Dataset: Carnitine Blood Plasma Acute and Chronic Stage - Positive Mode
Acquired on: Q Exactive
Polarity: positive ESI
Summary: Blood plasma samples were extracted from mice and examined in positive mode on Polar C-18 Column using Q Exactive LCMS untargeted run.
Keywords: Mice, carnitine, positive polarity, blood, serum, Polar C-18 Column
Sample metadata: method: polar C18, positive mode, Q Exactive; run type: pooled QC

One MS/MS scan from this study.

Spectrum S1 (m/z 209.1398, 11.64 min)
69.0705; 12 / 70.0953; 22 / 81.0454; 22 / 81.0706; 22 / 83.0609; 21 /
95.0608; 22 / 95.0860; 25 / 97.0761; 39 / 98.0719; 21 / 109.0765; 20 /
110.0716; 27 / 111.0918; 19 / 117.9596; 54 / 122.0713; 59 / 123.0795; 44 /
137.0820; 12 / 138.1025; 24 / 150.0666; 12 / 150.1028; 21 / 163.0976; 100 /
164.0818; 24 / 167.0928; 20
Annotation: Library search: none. No confident formula. Mass differences fit C3H6 to 167.0928, C2H7N to 164.0818, C2H6O to 163.0976, C3H9N to 150.0666. Small ions: 150.1028 C8H12N3+, 138.1025 C7H12N3+, 122.0713 C6H8N3+, 111.0918 C6H11N2+, 110.0716 C5H8N3+, 109.0765 C6H9N2+, 97.0761 C5H9N2+, 95.0608 C5H7N2+, 83.0609 C4H7N2+, 81.0454 C4H5N2+.
